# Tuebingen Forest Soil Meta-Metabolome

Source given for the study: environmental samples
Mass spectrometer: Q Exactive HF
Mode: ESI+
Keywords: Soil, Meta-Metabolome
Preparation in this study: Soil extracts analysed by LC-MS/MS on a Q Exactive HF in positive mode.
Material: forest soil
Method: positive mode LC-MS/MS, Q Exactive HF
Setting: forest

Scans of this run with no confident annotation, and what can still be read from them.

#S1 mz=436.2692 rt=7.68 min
strong (>30%): 74.0970 259.2055 [C18H27O+]
medium (5-30%): 57.0706 [C4H9+] 69.0705 [C5H9+] 75.1004 81.0704 [C6H9+] 93.0705 [C7H9+] 95.0859 [C7H11+] 107.0859 [C8H11+] 109.1016 [C8H13+] 119.0858 [C9H11+] 121.0649 [C8H9O+] 121.1015 123.1170 133.1012 145.1013 149.0960 [C10H13O+] 159.1169 163.1118 [C11H15O+] 241.1952 [C18H25+] 260.2085 283.2052 [C20H27O+]
weak (<5%): 83.0859 105.0700 135.1169 147.1165 171.1171 187.1115
Interpretation: Tentative composition C24H38NO6+.

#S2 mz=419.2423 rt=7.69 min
strong (>30%): 74.0970 121.0650 [C8H9O+] 259.2057 [C18H27O+]
medium (5-30%): 57.0706 [C4H9+] 69.0705 [C5H9+] 71.0861 [C5H11+] 81.0704 [C6H9+] 93.0703 [C7H9+] 95.0860 [C7H11+] 105.0703 [C8H9+] 107.0859 [C8H11+] 109.1014 [C8H13+] 119.0856 [C9H11+] 121.1013 123.1170 133.1012 135.1168 145.1015 147.1166 149.0237 [C8H5O3+] 149.0961 [C10H13O+] 159.1170 163.1117 [C11H15O+] 171.1165 191.1794 [C14H23+] 241.1949 [C18H25+] 260.2093 283.2056 [C20H27O+]
Interpretation: Tentative composition C24H35O6+. Another ion of the same compound would help confirm this.

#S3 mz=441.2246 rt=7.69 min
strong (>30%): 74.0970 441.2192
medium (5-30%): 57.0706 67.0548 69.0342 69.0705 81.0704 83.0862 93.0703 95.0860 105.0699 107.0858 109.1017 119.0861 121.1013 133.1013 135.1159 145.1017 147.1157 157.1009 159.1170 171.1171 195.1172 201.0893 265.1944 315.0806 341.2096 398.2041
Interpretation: Losses from the precursor: C6H8O6 to 265.1944. Small ions: 119.0861 C9H11+, 109.1017 C8H13+, 107.0858 C8H11+, 105.0699 C8H9+, 95.0860 C7H11+, 93.0703 C7H9+, 81.0704 C6H9+, 67.0548 C5H7+.
